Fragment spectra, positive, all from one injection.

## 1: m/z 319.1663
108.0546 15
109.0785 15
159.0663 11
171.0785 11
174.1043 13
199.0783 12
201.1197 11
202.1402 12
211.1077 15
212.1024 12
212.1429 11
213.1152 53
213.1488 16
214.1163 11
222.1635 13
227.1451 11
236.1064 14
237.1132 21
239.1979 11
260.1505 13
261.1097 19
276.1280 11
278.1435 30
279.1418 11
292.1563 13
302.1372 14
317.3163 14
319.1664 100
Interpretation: Precursor loses NH3 to 302.1372, HCN to 292.1563, HPO3 to 239.1979. Retention 13.2 min.

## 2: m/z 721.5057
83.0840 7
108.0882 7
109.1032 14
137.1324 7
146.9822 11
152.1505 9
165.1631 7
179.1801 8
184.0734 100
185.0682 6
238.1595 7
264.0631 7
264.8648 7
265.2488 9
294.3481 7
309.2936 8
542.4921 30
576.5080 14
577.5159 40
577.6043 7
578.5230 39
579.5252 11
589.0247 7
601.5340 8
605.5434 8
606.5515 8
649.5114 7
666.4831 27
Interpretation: Low-mass fragments fit 165.1631 C12H21+, 137.1324 C10H17+, 83.0840 C6H11+. Retention 13.2 min.

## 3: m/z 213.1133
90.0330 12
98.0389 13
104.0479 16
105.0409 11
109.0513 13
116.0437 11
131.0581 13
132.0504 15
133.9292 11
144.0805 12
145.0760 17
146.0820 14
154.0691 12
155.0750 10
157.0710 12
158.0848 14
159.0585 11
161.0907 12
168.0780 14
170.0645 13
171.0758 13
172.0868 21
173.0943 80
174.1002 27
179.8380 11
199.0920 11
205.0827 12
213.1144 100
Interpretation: Best ion formula, uncertain: C12H13N4+. Retention 13.2 min.

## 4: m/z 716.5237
58.0297 13 C2H4NO+
83.0804 15
117.0589 16
122.1018 15
125.0030 16
135.1236 19
151.1445 14
163.1410 13
184.0709 36
185.0009 15
216.9211 22
273.1986 14
306.2755 13 C20H36NO+
308.2938 17 C20H38NO+
313.2921 13
368.3456 15
393.2341 15
412.8593 14
454.2888 13 C21H45NO7P+
456.3758 13
514.4769 13
531.3727 13
575.4993 100 C37H67O4+
576.5094 43 C33H71NO4P+
577.5167 68 C37H69O4+
578.5224 23
605.5422 18
714.5966 13
Interpretation: Best ion formula, uncertain: C39H75NO8P+. Likely class: Glycerophospholipids. Retention 13.1 min.

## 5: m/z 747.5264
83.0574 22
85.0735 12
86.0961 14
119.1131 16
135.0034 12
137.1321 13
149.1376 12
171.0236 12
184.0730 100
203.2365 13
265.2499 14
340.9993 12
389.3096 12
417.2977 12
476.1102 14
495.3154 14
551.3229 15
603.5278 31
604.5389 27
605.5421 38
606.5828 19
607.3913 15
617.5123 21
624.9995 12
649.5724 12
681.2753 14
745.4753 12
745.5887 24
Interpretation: Low-mass fragments fit 137.1321 C10H17+, 86.0961 C5H12N+. Retention 13.1 min.

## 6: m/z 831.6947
98.9880 12
135.1144 9
146.9798 9
180.9273 11
184.0728 100
184.1070 13
185.0847 11
236.9037 8
240.8946 7
267.2838 9
278.9455 8
329.0295 12
339.2947 7
389.3137 7
478.3425 9
486.1695 8
504.1006 8
506.3660 10
525.7330 9
539.7219 8
577.5259 8
581.6776 13
601.5098 7
652.5196 8 C35H75NO7P+
671.8859 10
689.6353 10
694.7172 12
714.5093 9
Interpretation: A weak lead: SM 42:0;O4, C47H97N2O8P, [M+H-H2O]+. Retention 13.4 min.

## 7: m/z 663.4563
80.9454 11
87.0419 16
101.0938 9
133.0866 10
136.0683 10
202.0880 11
258.1695 10
261.1687 18
264.2705 15
341.1969 12
383.1373 10 C22H24O4P+
439.2023 20 C26H32O4P+
440.2087 11
495.2664 100 C30H40O4P+
496.2658 26
504.8116 11
551.3301 66 C34H48O4P+
552.3303 45
553.3109 11
607.3919 36 C38H56O4P+ (loss of C4H8)
608.3925 23
608.4883 10
658.6341 10
660.5173 24
660.6436 15
661.4846 9
661.5447 10
663.4557 21 precursor
Interpretation: Tentatively Tris(2,4-di-tert-butylphenyl)phosphate, CC(C)(C)c1ccc(OP(=O)(Oc2ccc(C(C)(C)C)cc2C(C)(C)C)Oc2ccc(C(C)(C)C)cc2C(C)(C)C)c(C(C)(C)C)c1 or a related isomer (C42H63O4P, [M+H]+). Likely class: Organic phosphoric acids and derivatives. Retention 12.8 min.
Ranked candidates for C42H63O4P [M+H]+: Tris(2,4-di-tert-butylphenyl)phosphate, CC(C)(C)c1ccc(OP(=O)(Oc2ccc(C(C)(C)C)cc2C(C)(C)C)Oc2ccc(C(C)(C)C)cc2C(C)(C)C)c(C(C)(C)C)c1 0.43 | tris(2,6-ditert-butylphenyl) phosphate, CC(C)(C)c1cccc(C(C)(C)C)c1OP(=O)(Oc1c(C(C)(C)C)cccc1C(C)(C)C)Oc1c(C(C)(C)C)cccc1C(C)(C)C 0.10 | other 0.47

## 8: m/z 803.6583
90.9767 7
123.1209 7
184.0725 100
185.0752 9
236.9186 7
258.0092 6
313.9431 8
337.2763 7
339.2982 10 C20H39N2O2+
385.1827 7
389.1763 7
395.7093 8
398.8354 6
464.1970 6
476.3271 7
477.3385 8
520.2792 12
537.2672 12
555.7624 7
603.5443 7 C36H76O4P+
646.5919 7
661.6133 11
662.5851 7
662.6306 8
662.7196 8
663.6001 10
668.4275 7
801.6832 9
Interpretation: A weak lead: SM 40:1;O3, C45H91N2O7P, [M+H]+. A better scan would help confirm this. Retention 13.4 min.

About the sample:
Organism listed for the study: Homo sapiens
Mass spectrometer: maXis
Preparation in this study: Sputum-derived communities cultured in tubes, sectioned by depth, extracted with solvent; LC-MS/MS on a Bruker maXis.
Treatment: tobramycin
Material: sputum culture section
Dataset: 3D WinCF Tubes
